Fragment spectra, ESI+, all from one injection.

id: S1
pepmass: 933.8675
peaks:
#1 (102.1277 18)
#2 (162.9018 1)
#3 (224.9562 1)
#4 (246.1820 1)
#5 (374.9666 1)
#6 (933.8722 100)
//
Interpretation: Best ion formula, uncertain: C59H114NO6+. The selected precursor is its M+1 isotope peak. Estimated probability 0.83. RT 12.3 min. Energy setting: 21.

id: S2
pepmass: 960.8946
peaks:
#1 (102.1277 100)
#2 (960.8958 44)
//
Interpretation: Best ion formula, uncertain: C61H118NO6+. Estimated probability 0.72. RT 12.2 min. Energy setting: 21.

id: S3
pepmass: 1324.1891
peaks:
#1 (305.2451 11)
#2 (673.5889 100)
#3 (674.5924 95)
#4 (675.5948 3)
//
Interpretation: Best ion formula, uncertain: C90H156NaO4+. Some main peaks are unassigned, so the spectrum may be mixed. RT 12.3 min. Energy setting: 21.

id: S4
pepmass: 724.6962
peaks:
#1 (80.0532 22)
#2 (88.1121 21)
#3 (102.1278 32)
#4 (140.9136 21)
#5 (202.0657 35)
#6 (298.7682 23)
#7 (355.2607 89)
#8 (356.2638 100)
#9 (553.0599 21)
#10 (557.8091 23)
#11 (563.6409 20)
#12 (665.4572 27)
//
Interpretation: Best ion formula, uncertain: C49H90NO2+. A better scan would help confirm this. RT 12.3 min. Energy setting: 21.

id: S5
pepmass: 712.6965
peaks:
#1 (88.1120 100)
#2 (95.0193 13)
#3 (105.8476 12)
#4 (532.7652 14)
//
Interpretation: Best ion formula, uncertain: C48H90NO2+. Estimated probability 0.66. RT 12.3 min. Energy setting: 21.

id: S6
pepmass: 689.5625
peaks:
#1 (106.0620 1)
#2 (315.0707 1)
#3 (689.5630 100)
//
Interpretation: Ion formula C45H78KO2+; adduct and structure open. Another ion of the same compound would help confirm this. RT 12.3 min. Energy setting: 21.

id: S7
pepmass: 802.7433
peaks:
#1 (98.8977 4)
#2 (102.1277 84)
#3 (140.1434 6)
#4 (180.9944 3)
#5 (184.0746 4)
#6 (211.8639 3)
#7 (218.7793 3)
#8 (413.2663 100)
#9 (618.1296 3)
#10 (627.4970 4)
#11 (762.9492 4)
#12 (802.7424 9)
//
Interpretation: Unknown. RT 12.3 min. Energy setting: 21.

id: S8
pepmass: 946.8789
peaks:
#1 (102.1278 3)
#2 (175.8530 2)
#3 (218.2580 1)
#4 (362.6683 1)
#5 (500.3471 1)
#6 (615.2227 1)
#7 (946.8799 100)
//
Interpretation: Best ion formula, uncertain: C60H116NO6+. A better scan would help confirm this. RT 12.3 min. Energy setting: 21.

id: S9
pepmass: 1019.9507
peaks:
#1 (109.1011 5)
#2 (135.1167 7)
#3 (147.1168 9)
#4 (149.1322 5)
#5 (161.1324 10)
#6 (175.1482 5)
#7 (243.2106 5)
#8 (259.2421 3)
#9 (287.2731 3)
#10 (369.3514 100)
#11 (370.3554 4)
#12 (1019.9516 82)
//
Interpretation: No confident match or formula. RT 12.3 min. Energy setting: 21.

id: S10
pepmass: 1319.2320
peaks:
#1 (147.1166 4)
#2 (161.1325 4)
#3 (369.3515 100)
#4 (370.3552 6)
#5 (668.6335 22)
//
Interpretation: A weak lead: CE 18:1, C45H78O2, [2M+NH4]+. Another ion of the same compound would help confirm this. Estimated probability 0.55. RT 12.3 min. Energy setting: 21.
Annotated peaks: m/z 369.3515 C27H45+

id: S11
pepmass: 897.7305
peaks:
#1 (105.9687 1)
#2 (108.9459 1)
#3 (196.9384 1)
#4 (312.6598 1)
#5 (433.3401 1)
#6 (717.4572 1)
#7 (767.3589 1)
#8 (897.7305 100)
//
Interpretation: Ion formula C55H102KO6+; adduct and structure open. Another ion of the same compound would help confirm this. RT 12.3 min. Energy setting: 21.

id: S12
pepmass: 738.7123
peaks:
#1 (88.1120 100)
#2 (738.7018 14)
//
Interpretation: Tentative formulas, best first: C50H92NO2+ 0.79. RT 12.3 min. Energy setting: 21.

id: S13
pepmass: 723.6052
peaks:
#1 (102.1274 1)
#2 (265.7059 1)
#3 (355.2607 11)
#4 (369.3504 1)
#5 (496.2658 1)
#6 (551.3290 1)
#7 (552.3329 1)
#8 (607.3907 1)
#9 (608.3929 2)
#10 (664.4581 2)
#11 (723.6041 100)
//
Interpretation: Probably CE 22:4, C49H80O2, as [M+Na]+. Estimated probability 0.73. RT 12.3 min. Energy setting: 21.
Annotated peaks: m/z 355.2607 C22H36NaO2+; m/z 369.3504 C27H45+; m/z 723.6041 C49H80NaO2+ (precursor)

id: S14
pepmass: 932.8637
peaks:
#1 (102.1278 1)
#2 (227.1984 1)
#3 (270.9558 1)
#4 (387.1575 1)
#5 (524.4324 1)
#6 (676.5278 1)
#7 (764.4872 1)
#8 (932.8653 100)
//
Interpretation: Best ion formula, uncertain: C59H114NO6+. A better scan would help confirm this. RT 12.3 min. Energy setting: 21.

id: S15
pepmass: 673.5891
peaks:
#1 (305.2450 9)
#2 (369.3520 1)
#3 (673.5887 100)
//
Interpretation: A weak lead: CE 18:1, C45H78O2, [M+Na]+. Estimated probability 0.54. RT 12.3 min. Energy setting: 21.
Annotated peaks: m/z 305.2450 C18H34NaO2+; m/z 369.3520 C27H45+; m/z 673.5887 C45H78NaO2+ (precursor)

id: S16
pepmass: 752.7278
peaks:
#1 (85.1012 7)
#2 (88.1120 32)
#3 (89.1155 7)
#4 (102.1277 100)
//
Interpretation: Best ion formula, uncertain: C51H94NO2+. Estimated probability 0.84. RT 12.3 min. Energy setting: 21.
Annotated peaks: m/z 85.1012 C6H13+

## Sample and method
Sample origin: Homo sapiens; human cytomegalovirus
MS platform: Thermo Orbitrap Exploris 240
Run details: dose: 100 ug/mL; time: 72 hours post infection; method: positive mode, reversed phase C18; treatment: HCMV infection with phosphonoacetic acid; strain: primary human foreskin fibroblasts (HFF); material: cultured primary fibroblast cells
Dataset: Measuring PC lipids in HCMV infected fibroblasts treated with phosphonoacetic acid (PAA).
